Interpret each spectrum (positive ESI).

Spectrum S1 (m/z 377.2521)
55.0545 = 1468 <C4H7+>, 57.0337 = 358, 67.0543 = 676 <C5H7+>, 69.0335 = 373, 69.0699 = 442 <C5H9+>, 71.0491 = 372, 79.0542 = 899 <C6H7+>, 81.0698 = 792 <C6H9+>, 83.0854 = 1433 <C6H11+>, 93.0698 = 350, 95.0854 = 472 <C7H11+>, 97.1011 = 4472 <C7H13+>, 99.0439 = 474 <C5H7O2+>, 107.0854 = 1814 <C8H11+>, 109.0647 = 364, 123.0805 = 351, 125.0959 = 6508 <C8H13O+>, 126.0992 = 350, 127.1115 = 455 <C8H15O+>, 143.1065 = 2141 <C8H15O2+>, 155.1064 = 359, 199.1325 = 507 <C11H19O3+>, 217.1431 = 9999 <C11H21O4+>, 218.1466 = 869, 267.1955 = 465 <C16H27O3+>, 317.2080 = 793, 359.2434 = 3747 <C19H35O6+ (H2O lost)>, 360.2476 = 615
ID: Ion formula probably C19H37O7+. RT 264 s.

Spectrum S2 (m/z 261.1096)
57.0700 = 495 <C4H9+>, 69.0699 = 2976 <C5H9+>, 81.0698 = 563 <C6H9+>, 83.0855 = 1297 <C6H11+>, 93.0699 = 459 <C7H9+>, 95.0854 = 1081 <C7H11+>, 97.0648 = 379 <C6H9O+>, 99.0440 = 376 <C5H7O2+>, 101.0234 = 1090 <C4H5O3+>, 105.0699 = 573 <C8H9+>, 107.0853 = 667 <C8H11+>, 109.0648 = 466 <C7H9O+>, 109.1008 = 505 <C8H13+>, 119.0854 = 605 <C9H11+>, 123.0803 = 696 <C8H11O+>, 131.0853 = 473 <C10H11+>, 133.1011 = 729 <C10H13+>, 135.0802 = 379 <C9H11O+>, 137.0960 = 364 <C9H13O+>, 145.1011 = 542 <C11H13+>, 147.1170 = 456 <C11H15+>, 149.0959 = 644 <C10H13O+>, 157.1012 = 393 <C12H13+>, 189.1638 = 412, 207.1741 = 373, 243.1374 = 432, 243.1747 = 380, 261.1090 = 9999 <precursor>
ID: Ion C13H18NaO4+, likely [M+Na]+ of C13H18O4; structure open. A better scan would help confirm this. (p = 0.75). RT 264 s.

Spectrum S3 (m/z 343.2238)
56.0497 = 357, 59.0493 = 652 <C3H7O+>, 67.0543 = 622 <C5H7+>, 69.0699 = 503 <C5H9+>, 81.0698 = 1446 <C6H9+>, 83.0490 = 336, 93.0698 = 360, 95.0854 = 1495 <C7H11+>, 99.0439 = 410 <C5H7O2+>, 101.0596 = 935 <C5H9O2+>, 105.0334 = 980 <C7H5O+>, 111.0439 = 1564 <C6H7O2+>, 112.0756 = 746 <C6H10NO+>, 128.0704 = 1174 <C6H10NO2+>, 129.0544 = 1494 <C6H9O3+>, 147.0650 = 685 <C6H11O4+>, 154.1588 = 2071 <C10H20N+>, 163.0751 = 1665 <C10H11O2+>, 172.1693 = 3872 <C10H22NO+>, 181.0492 = 983 <C9H9O4+>, 215.1758 = 333, 264.1953 = 1186 <C16H26NO2+ (CH5NO3 lost)>, 282.2063 = 1606 <C16H28NO3+ (CH3NO2 lost)>, 300.2164 = 9999 <C16H30NO4+ (HNCO lost)>, 301.2195 = 1024, 308.1856 = 430 <C17H26NO4+ (H2O + NH3 lost)>, 315.1219 = 352, 325.2116 = 900 <C17H29N2O4+ (H2O lost)>
ID: Ion formula probably C17H31N2O5+. (p = 0.74). RT 265 s.

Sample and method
Source given for the study: built environment
Acquired on: Q Exactive
Sample metadata: surface location: building_door_handle; method: C18 positive ESI Q Exactive Plus; extract: 50% ethanol; material: metal surface swab; setting: office building
Project: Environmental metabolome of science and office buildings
